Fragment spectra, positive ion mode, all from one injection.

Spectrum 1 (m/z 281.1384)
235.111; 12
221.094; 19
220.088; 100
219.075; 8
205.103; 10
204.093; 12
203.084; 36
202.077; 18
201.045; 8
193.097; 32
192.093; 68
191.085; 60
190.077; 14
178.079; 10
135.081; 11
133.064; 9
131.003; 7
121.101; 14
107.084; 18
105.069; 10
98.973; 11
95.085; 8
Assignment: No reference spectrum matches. No formula scored well. Losses from the precursor: C3H9NO2 to 190.077, C6H10O4 to 135.081. Retention time: 9.1 min.

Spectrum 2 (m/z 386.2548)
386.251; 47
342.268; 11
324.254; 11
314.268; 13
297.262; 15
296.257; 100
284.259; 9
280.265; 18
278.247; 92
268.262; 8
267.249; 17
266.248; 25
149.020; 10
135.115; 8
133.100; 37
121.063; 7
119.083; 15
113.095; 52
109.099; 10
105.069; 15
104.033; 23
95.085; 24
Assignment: C20H36NO6+; most likely C20H35NO6 as [M+H]+. No structure assigned. Estimated probability 0.78. Retention time: 9.4 min.
Assigned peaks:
  386.251 C20H36NO6+ (precursor)
  324.254 C19H34NO3+ (CH2O3 lost)
  314.268 C18H36NO3+ (C2O3 lost)
  296.257 C18H34NO2+ (C2H2O4 lost)
  284.259 C17H34NO2+
  280.265 C18H34NO+
  278.247 C18H32NO+
  268.262 C17H34NO+
  266.248 C17H32NO+
  135.115 C10H15+
  133.100 C10H13+
  121.063 C8H9O+
  113.095 C7H13O+
  109.099 C8H13+
  105.069 C8H9+
  104.033 C3H6NO3+
  95.085 C7H11+

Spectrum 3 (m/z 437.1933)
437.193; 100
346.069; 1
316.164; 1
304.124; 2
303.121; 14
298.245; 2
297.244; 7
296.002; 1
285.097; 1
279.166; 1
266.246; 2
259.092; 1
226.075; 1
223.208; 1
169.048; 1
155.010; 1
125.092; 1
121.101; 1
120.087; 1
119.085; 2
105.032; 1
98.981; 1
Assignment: C24H30NaO6+; most likely C24H30O6 as [M+Na]+. No structure assigned. This scan alone may not settle the call. Estimated probability 0.89. Retention time: 9.4 min.
Assigned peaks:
  437.193 C24H30NaO6+ (precursor)
  259.092 C13H16NaO4+
  125.092 C6H14NaO+
  121.101 C9H13+
  119.085 C9H11+
Chance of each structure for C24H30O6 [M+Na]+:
  Dimethyldibenzylidene sorbitol, Cc1ccc(C2OC3COC(c4ccc(C)c(C)c4)OC3C(C(O)CO)O2)cc1C 0.19
  CCc1ccc(C2OC3COC(c4ccc(CC)cc4)OC3C(C(O)CO)O2)cc1 0.04
  Cc1ccc(C2OC3COC(c4ccc(C)cc4C)OC3C(C(O)CO)O2)c(C)c1 0.04
  Cc1ccc(C2OCC(C3OC(c4ccc(C)c(C)c4)OC3C(O)CO)O2)cc1C 0.03
  none of these 0.70

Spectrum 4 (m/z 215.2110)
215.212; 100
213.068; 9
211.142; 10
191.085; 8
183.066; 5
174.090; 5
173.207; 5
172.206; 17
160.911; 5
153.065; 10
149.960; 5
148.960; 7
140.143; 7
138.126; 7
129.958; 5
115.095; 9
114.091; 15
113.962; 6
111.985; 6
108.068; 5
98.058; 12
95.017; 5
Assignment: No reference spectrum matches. No formula scored well. Losses from the precursor: HNCO to 172.206. By mass alone: 172.206 C11H26N+, 140.143 C9H18N+. Retention time: 9.5 min.

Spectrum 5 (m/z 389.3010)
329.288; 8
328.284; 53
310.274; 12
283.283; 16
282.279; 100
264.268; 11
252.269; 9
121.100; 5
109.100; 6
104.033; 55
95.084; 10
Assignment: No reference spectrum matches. Formula candidates: C20H41N2O5+ 0.11. By mass alone: 104.033 C3H6NO3+. Retention time: 9.7 min.

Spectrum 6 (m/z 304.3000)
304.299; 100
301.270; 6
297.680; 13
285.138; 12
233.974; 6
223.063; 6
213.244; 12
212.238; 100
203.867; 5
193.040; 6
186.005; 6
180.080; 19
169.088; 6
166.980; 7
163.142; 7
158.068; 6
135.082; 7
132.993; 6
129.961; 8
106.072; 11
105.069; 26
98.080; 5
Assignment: [M]+ of C21H38N; a weak lead is Benzododecinium, CCCCCCCCCCCC[N+](C)(C)Cc1ccccc1 or something close to it. Likely class: Benzene and substituted derivatives. Estimated probability 0.58. Retention time: 9.7 min.
Assigned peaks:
  304.299 C21H38N+ (precursor)
  212.238 C14H30N+ (C7H8 lost)
  105.069 C8H9+
Chance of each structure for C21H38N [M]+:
  Benzododecinium, CCCCCCCCCCCC[N+](C)(C)Cc1ccccc1 0.58
  none of these 0.42

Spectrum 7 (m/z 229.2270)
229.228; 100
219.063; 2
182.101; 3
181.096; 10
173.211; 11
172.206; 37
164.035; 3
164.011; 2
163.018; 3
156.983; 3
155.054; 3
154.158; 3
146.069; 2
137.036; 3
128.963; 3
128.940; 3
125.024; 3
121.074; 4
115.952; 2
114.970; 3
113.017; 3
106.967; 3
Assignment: C13H29N2O+; most likely C13H28N2O as [M+H]+. No structure assigned. This scan alone may not settle the call. Estimated probability 0.89. Retention time: 9.8 min.
Assigned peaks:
  229.228 C13H29N2O+ (precursor)
  172.206 C11H26N+ (C2H3NO lost)
  154.158 C10H20N+ (C3H9NO lost)
Chance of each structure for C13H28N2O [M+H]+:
  2-amino-N-undecylacetamide, CCCCCCCCCCCNC(=O)CN 0.39
  none of these 0.61

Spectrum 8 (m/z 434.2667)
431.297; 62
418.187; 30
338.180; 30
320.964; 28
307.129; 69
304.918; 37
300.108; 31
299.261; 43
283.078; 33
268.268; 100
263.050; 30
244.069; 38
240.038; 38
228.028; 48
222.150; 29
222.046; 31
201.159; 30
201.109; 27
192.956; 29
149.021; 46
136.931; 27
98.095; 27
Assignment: Best ion formula, uncertain: C21H41NO6P+. This ion alone may not settle the call. Some main peaks are unassigned, so the spectrum may be mixed. Retention time: 9.9 min.

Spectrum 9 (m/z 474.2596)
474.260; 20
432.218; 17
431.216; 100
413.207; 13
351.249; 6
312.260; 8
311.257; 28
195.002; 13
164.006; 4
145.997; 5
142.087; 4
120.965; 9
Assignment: A weak lead: LPE 16:1, C21H42NO7P, [M+Na]+. Estimated probability 0.51. Retention time: 9.9 min.
Assigned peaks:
  474.260 C21H42NNaO7P+ (precursor)
  431.216 C19H37NaO7P+ (C2H5N lost)
  413.207 C19H35NaO6P+ (C2H7NO lost)
  351.249 C19H36NaO4+
  195.002 C3H9NaO6P+
  164.006 C2H8NNaO4P+
  145.997 C2H6NNaO3P+
  142.087 C7H12NO2+

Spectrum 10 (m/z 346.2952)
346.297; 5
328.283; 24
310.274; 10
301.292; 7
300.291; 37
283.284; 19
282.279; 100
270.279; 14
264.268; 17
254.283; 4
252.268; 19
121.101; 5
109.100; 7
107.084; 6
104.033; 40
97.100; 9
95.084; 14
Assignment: Best ion formula, uncertain: C19H40NO4+. This scan alone may not settle the call. Estimated probability 0.51. Retention time: 9.9 min.
Assigned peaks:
  346.297 C19H40NO4+ (precursor)
  328.283 C19H38NO3+ (H2O lost)
  310.274 C19H36NO2+ (2 H2O lost)
  300.291 C18H38NO2+ (CH2O2 lost)
  282.279 C18H36NO+ (CH2O2 + H2O lost)
  270.279 C17H36NO+ (C2H4O3 lost)
  264.268 C18H34N+ (CH6O4 lost)
  254.283 C17H36N+ (C2H4O4 lost)
  252.268 C17H34N+ (C2H6O4 lost)
  121.101 C9H13+
  109.100 C8H13+
  107.084 C8H11+
  104.033 C3H6NO3+
  97.100 C7H13+
  95.084 C7H11+

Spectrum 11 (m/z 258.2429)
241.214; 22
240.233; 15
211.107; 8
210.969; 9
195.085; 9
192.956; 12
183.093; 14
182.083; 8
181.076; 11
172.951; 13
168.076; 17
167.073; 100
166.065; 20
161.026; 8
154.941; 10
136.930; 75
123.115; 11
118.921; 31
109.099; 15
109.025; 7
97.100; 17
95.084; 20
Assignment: Best ion formula, uncertain: C15H32NO2+. Some main peaks are unassigned, so the spectrum may be mixed. Retention time: 10.0 min.

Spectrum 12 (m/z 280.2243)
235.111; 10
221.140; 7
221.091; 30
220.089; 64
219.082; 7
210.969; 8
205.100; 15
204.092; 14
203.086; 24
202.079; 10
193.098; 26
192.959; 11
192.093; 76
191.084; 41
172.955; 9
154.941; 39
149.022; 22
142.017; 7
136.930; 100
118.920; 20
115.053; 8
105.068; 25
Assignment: Best ion formula, uncertain: C15H31NNaO2+. This ion alone may not settle the call. Some main peaks are unassigned, so the spectrum may be mixed. Retention time: 10.0 min.

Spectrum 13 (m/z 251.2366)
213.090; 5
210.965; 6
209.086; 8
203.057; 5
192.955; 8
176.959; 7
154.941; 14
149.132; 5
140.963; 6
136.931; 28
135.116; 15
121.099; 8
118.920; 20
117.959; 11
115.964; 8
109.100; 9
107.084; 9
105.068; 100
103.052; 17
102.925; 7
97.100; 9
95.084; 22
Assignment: Best ion formula, uncertain: C17H31O+. This scan alone may not settle the call. Estimated probability 0.74. Retention time: 10.5 min.
Assigned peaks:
  149.132 C11H17+
  135.116 C10H15+
  121.099 C9H13+
  109.100 C8H13+
  107.084 C8H11+
  105.068 C8H9+
  97.100 C7H13+
  95.084 C7H11+

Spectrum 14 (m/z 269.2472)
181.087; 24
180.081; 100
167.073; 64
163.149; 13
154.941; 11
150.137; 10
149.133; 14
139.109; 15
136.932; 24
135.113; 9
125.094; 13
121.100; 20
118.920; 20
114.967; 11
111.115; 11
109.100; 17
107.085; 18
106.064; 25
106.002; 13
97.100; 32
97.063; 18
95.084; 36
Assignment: Best ion formula, uncertain: C17H33O2+. This scan alone may not settle the call. Some main peaks are unassigned, so the spectrum may be mixed. Retention time: 10.5 min.

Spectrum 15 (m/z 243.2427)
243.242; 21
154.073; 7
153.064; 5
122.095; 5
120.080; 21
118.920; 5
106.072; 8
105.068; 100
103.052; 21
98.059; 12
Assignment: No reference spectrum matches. Formula candidates: C14H31N2O+ 0.31. Retention time: 10.7 min.

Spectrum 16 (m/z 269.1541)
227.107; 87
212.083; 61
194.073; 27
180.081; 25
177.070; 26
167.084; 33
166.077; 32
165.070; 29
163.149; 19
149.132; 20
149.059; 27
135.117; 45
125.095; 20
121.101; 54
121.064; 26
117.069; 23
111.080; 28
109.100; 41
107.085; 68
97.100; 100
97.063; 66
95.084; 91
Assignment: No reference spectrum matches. Formula candidates: C18H21O2+ 0.38. Losses from the precursor: C3H6 to 227.107. By mass alone: 149.132 C11H17+, 135.117 C10H15+, 97.100 C7H13+. Retention time: 10.7 min.

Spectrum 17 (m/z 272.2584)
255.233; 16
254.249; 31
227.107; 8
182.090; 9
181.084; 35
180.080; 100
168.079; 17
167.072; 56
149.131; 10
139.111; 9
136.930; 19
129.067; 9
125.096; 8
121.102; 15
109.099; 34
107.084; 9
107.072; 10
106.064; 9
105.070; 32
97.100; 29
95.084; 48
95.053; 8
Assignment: Best ion formula, uncertain: C16H34NO2+. Some main peaks are unassigned, so the spectrum may be mixed. Retention time: 10.8 min.

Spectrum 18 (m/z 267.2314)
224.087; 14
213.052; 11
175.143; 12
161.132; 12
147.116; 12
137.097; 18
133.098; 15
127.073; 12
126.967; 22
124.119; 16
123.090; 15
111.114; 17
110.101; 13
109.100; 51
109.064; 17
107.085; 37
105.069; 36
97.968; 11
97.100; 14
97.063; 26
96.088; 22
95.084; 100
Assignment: Best ion formula, uncertain: C17H31O2+. Estimated probability 0.81. Retention time: 10.9 min.
Assigned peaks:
  137.097 C9H13O+
  127.073 C7H11O2+
  109.100 C8H13+
  109.064 C7H9O+
  107.085 C8H11+
  105.069 C8H9+
  97.100 C7H13+
  97.063 C6H9O+
  95.084 C7H11+

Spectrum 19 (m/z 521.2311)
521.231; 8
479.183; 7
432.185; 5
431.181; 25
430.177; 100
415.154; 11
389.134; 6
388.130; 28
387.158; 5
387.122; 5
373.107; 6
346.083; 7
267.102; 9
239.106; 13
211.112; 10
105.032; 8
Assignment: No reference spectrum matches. Formula candidates: C27H37O10+ 0.13. Retention time: 11.1 min.

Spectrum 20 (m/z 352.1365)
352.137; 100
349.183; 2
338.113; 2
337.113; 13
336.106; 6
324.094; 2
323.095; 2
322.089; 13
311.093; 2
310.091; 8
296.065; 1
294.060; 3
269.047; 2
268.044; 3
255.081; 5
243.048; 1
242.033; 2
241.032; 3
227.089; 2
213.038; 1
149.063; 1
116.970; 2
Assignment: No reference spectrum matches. Formula candidates: C21H22NO2S+ 0.21. Losses from the precursor: C3H6 to 310.091. Retention time: 11.1 min.

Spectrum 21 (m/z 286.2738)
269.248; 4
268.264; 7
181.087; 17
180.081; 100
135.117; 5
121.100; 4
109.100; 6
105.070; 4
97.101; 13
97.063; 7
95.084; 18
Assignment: Best ion formula, uncertain: C17H36NO2+. Some main peaks are unassigned, so the spectrum may be mixed. Retention time: 11.2 min.

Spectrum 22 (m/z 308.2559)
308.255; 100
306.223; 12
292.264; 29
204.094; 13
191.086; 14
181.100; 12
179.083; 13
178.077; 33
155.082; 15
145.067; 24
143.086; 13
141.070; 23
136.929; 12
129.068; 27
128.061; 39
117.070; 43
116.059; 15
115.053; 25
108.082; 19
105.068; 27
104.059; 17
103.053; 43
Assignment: [M+H]+ of C19H33NO2; a weak lead is Fingolimod, CCCCCCCCc1ccc(CCC(N)(CO)CO)cc1 or something close to it. Retention time: 11.2 min.

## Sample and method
Organism or sample type: Photorhabdus or Xenorhabdus
Acquired on: impact
Preparation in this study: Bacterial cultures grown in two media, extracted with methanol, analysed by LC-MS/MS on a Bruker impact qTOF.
Method: Bruker impact qTOF LC-MS/MS
Extract: methanol
Material: bacterial culture extract
Project: PhotoXeno Thai screen
Keywords: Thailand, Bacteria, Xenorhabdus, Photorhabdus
